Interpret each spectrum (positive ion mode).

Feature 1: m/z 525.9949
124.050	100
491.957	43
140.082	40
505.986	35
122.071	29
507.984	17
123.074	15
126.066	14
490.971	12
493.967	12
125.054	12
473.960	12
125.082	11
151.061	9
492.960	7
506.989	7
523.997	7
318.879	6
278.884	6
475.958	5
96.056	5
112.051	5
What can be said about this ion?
Mass differences fit H2O to 507.984. By mass alone: 151.061 C6H7N4O+, 140.082 C6H10N3O+, 126.066 C5H8N3O+, 125.082 C5H9N4+, 124.050 C5H6N3O+, 122.071 C6H8N3+, 96.056 C4H6N3+. Formula: undetermined. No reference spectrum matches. RT 401 s.

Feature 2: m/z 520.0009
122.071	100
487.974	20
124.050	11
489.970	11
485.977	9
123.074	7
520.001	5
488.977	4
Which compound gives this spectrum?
Mass differences fit CH4O to 487.974. By mass alone: 124.050 C5H6N3O+, 122.071 C6H8N3+. Formula: undetermined. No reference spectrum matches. RT 401 s.

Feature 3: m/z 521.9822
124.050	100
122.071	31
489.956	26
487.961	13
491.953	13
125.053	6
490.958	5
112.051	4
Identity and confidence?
Mass differences fit CH4O to 489.956. By mass alone: 124.050 C5H6N3O+, 122.071 C6H8N3+. Formula: undetermined. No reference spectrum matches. RT 409 s.

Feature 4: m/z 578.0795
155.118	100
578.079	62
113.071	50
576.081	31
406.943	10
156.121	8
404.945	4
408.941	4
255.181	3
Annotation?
By mass alone: 155.118 C8H15N2O+, 113.071 C5H9N2O+. Formula: undetermined. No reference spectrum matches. RT 403 s.

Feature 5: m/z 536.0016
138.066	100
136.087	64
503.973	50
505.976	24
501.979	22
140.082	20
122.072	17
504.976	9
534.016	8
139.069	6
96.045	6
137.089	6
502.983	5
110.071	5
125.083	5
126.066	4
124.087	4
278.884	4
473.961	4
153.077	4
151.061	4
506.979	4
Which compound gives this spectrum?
By mass alone: 140.082 C6H10N3O+, 138.066 C6H8N3O+, 136.087 C7H10N3+, 122.072 C6H8N3+. Formula: undetermined. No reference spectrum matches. RT 406 s.

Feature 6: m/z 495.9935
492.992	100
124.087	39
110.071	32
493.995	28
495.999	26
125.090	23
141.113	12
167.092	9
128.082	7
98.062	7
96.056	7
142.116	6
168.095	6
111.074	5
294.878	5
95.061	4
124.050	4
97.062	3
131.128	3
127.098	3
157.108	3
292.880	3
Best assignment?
By mass alone: 167.092 C7H11N4O+, 141.113 C6H13N4+, 128.082 C5H10N3O+, 124.087 C6H10N3+, 110.071 C5H8N3+, 96.056 C4H6N3+. Commonly read as 110.071 (histidine immonium), though other structures fit. Formula: undetermined. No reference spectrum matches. RT 405 s.

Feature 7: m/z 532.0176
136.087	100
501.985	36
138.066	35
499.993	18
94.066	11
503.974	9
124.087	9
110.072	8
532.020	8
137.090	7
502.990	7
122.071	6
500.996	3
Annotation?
By mass alone: 138.066 C6H8N3O+, 136.087 C7H10N3+, 124.087 C6H10N3+, 122.071 C6H8N3+, 110.072 C5H8N3+, 94.066 C6H8N+. Formula: undetermined. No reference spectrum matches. RT 407 s.

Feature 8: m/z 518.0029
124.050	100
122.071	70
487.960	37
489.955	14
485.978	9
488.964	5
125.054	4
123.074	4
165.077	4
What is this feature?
Ion formula probably C17H22Br2N5O4+. (p = 0.59). RT 410 s.
Fragment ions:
  122.071 C6H8N3+
  124.050 C5H6N3O+
  485.978 C16H18Br2N5O3+ loss of CH4O

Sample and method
Organism or sample type: Pseudoceratina (sponge)
Method: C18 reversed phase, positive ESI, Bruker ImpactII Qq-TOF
Material: frozen sponge tissue
Extract: dichloromethane-methanol (1:1)
Dataset: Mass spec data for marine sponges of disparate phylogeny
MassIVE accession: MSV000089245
